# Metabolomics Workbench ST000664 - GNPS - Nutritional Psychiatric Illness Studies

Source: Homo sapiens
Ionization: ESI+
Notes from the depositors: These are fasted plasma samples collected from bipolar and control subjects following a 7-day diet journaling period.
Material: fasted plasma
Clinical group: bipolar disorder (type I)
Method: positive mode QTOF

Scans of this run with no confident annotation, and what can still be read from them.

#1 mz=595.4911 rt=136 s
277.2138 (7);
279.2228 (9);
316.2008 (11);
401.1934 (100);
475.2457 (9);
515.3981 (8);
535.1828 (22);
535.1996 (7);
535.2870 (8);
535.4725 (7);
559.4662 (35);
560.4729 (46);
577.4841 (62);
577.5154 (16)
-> Best ion formula, uncertain: C36H67O6+. A better scan would help confirm this.

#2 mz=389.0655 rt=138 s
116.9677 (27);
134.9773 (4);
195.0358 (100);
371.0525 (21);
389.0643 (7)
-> Possibly a dimer of the ion at 195.0358.

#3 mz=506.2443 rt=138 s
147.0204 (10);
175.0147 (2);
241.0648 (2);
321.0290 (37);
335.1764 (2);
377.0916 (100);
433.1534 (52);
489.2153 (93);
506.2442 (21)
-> Main product ions: 489.2153 C23H39O7P2+, 377.0916 C15H23O7P2+. Ion C23H42NO7P2+, likely [M+NH4]+ of C23H38O7P2; structure open.
Chance of each structure for C23H38O7P2 [M+NH4]+: CC(C)(C)c1cc(C(C)(C)C)c(OP2OCC3(CO2)COP(=O)(O)OC3)c(C(C)(C)C)c1 (in silico) 0.18; other 0.82

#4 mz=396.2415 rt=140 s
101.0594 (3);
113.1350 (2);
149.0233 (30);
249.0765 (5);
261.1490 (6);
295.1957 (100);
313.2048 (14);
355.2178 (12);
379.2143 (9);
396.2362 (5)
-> No annotation.

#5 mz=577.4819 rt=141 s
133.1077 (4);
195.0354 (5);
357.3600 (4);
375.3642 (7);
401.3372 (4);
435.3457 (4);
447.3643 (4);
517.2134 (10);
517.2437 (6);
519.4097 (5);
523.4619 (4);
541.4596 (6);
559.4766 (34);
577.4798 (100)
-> Fragments: 541.4596 C36H61O3+, 435.3457 C27H47O4+, 375.3642 C26H47O+. Best ion formula, uncertain: C36H65O5+.

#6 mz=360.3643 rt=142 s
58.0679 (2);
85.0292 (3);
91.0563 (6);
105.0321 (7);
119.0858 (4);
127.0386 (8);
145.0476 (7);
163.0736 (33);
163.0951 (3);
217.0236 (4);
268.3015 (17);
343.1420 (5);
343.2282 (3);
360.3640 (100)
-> Best ion formula, uncertain: C25H46N+. A better scan would help confirm this.

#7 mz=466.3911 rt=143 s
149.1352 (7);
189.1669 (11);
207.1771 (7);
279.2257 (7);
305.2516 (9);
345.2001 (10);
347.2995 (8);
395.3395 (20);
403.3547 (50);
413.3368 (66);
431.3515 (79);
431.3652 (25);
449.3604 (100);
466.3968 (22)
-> Best ion formula, uncertain: C28H52NO4+. A better scan would help confirm this.
Chance of each structure for C28H48O4 [M+NH4]+: CC(C)CCCC(C)C1CCC2C(CC(=O)O)C(C3(C)CCC(O)CC3=O)CCC2(C)C1 0.13; other 0.87

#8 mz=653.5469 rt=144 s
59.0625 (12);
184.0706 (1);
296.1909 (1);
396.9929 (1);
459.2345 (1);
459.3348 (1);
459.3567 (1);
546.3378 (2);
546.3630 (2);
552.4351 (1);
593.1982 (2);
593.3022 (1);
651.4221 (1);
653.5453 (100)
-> Ion formula C38H73N2O6+; adduct and structure open. Another ion of the same compound would help confirm this.

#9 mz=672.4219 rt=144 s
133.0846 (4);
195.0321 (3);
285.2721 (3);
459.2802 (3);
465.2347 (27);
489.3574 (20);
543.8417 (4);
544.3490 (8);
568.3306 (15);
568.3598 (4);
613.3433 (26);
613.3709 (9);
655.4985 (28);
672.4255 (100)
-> Best ion formula, uncertain: C33H64NNaO9P+.

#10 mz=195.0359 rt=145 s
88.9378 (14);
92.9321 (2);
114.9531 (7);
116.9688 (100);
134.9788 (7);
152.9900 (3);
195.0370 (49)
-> Likely inorganic or metal-containing ion.

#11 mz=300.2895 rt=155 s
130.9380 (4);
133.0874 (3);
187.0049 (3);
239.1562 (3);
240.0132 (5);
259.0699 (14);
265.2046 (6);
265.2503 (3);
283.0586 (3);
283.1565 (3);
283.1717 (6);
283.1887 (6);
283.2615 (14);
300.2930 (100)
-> No confident match or formula.

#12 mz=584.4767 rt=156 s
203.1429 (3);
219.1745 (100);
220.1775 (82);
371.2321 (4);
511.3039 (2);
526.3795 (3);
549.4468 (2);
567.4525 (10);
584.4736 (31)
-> Tentative formulas, best first: C36H62N3O3+ (score 0.32, explains 81%).

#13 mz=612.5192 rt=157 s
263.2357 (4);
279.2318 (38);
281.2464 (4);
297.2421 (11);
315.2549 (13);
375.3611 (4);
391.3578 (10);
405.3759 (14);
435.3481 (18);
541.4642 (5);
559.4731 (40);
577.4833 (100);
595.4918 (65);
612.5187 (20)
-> Peaks explained: 595.4918 C36H67O6+, 577.4833 C36H65O5+, 559.4731 C36H63O4+, 315.2549 C18H35O4+, 297.2421 C18H33O3+, 279.2318 C18H31O2+. Ion C36H70NO6+, likely [M+NH4]+ of C36H66O6; structure open.

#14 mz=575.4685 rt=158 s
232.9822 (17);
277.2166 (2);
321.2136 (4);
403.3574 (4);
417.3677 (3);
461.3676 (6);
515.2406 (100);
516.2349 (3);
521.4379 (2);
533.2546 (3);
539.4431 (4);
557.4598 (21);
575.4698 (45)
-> Best ion formula, uncertain: C36H63O5+. A better scan would help confirm this. Much of the strong signal is not assigned to this ion.

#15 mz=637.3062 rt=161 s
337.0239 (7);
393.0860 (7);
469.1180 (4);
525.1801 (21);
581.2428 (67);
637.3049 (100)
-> Best ion formula, uncertain: C33H51O8P2+. Another ion of the same compound would help confirm this.

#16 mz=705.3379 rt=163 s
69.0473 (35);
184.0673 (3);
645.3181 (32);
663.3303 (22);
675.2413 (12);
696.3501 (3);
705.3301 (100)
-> Mass differences fit C2H2O to 663.3303, C2H4O2 to 645.3181.

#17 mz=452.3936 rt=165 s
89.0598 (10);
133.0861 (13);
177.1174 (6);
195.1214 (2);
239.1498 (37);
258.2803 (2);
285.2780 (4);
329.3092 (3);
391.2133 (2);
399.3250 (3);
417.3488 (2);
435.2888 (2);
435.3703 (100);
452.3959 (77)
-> Peaks explained: 435.3703 C24H51O6+, 239.1498 C10H23O6+. Tentatively CCCCCCCCCCCCCCOCCOCCOCCOCCOCCO or a related isomer (C24H50O6, [M+NH4]+). Class: Organooxygen compounds.
Chance of each structure for C24H50O6 [M+NH4]+: CCCCCCCCCCCCCCOCCOCCOCCOCCOCCO 0.63; other 0.37

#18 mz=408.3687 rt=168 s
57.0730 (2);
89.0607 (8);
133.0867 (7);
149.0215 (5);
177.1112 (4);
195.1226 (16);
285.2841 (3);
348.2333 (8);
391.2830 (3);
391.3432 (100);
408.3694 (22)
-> Main product ions: 391.3432 C22H47O5+, 195.1226 C8H19O5+. Tentatively 2-[2-[2-(2-tetradecoxyethoxy)ethoxy]ethoxy]ethanol, CCCCCCCCCCCCCCOCCOCCOCCOCCO or a related isomer (C22H46O5, [M+NH4]+). Class: Organooxygen compounds.
Chance of each structure for C22H46O5 [M+NH4]+: 2-[2-[2-(2-tetradecoxyethoxy)ethoxy]ethoxy]ethanol, CCCCCCCCCCCCCCOCCOCCOCCOCCO 0.59; other 0.41

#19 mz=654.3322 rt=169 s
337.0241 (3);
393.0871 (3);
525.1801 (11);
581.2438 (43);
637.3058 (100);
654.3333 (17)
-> Assigned ions: 637.3058 C33H51O8P2+, 581.2438 C29H43O8P2+, 525.1801 C25H35O8P2+. [M+NH4]+ of C33H50O8P2; best candidate, uncertain: CC(C)(C)c1ccc(OP2(=O)OCC3(CO2)COP(=O)(Oc2ccc(C(C)(C)C)cc2C(C)(C)C)OC3)c(C(C)(C)C)c1.
Chance of each structure for C33H50O8P2 [M+NH4]+: CC(C)(C)c1ccc(OP2(=O)OCC3(CO2)COP(=O)(Oc2ccc(C(C)(C)C)cc2C(C)(C)C)OC3)c(C(C)(C)C)c1 0.63; other 0.37

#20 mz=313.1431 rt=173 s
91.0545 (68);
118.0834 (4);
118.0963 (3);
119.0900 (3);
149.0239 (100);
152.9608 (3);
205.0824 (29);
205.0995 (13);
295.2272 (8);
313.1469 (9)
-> Likely Benzyl butyl phthalate, CCCCOC(=O)c1ccccc1C(=O)OCc1ccccc1 or a close isomer (C19H20O4, [M+H]+). Class: Benzene and substituted derivatives. A better scan would help confirm this.
Chance of each structure for C19H20O4 [M+H]+: Benzyl butyl phthalate, CCCCOC(=O)c1ccccc1C(=O)OCc1ccccc1 0.75; other 0.25

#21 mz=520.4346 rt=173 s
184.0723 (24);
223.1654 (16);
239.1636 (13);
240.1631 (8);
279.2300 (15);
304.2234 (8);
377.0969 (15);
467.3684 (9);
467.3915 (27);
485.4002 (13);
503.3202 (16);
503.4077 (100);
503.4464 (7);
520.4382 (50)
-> Tentative formulas, best first: C32H58NO4+ (score 0.90, explains 48%). If right, neutral C32H54O4, [M+NH4]+. Under C32H58NO4+: fragments: 503.4077 C32H55O4+, 467.3915 C32H51O2+, 279.2300 C18H31O2+. Mass differences fit NH3 to 503.4077, H2O + NH3 to 485.4002.

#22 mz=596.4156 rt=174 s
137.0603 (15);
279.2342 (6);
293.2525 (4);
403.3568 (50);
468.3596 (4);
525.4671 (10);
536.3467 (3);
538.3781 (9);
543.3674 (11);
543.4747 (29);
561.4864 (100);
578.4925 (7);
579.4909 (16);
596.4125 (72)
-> Fragments: 543.3674 C33H51O6+, 403.3568 C27H47O2+, 137.0603 C8H9O2+. Best ion formula, uncertain: C33H58NO8+.

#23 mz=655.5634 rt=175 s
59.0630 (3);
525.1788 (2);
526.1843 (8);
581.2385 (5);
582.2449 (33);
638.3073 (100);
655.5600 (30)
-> Best ion formula, uncertain: C38H75N2O6+. Another ion of the same compound would help confirm this. Much of the strong signal is not assigned to this ion.

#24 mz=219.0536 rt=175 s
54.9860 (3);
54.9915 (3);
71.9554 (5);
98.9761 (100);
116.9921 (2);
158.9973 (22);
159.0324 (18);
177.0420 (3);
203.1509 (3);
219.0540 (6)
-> Likely metal adduct ion.

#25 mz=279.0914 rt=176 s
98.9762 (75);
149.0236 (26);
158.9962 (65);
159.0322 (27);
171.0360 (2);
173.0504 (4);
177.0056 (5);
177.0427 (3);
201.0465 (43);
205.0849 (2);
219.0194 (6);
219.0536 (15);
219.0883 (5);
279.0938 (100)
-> Likely metal adduct ion.

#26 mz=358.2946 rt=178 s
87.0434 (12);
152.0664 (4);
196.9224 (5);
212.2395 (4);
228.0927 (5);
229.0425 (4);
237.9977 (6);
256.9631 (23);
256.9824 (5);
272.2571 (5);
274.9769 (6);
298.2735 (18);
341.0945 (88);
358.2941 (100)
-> Ion formula C20H40NO4+; adduct and structure open. A better scan would help confirm this.

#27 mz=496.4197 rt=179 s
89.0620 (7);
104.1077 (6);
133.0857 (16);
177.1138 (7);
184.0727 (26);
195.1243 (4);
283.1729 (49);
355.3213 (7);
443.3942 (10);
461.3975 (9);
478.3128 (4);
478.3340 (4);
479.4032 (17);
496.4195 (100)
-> By mass alone: 104.1077 C5H14NO+.

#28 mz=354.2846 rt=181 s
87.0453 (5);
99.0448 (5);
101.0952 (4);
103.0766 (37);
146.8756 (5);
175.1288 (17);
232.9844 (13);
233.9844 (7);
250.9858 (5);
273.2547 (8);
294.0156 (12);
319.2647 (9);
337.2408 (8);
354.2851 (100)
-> Best ion formula, uncertain: C17H40NO6+. A better scan would help confirm this.

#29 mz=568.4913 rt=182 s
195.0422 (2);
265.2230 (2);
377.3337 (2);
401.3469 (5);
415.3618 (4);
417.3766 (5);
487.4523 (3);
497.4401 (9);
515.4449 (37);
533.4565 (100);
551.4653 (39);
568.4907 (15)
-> Assigned ions: 551.4653 C34H63O5+, 533.4565 C34H61O4+. Best ion formula, uncertain: C34H66NO5+.
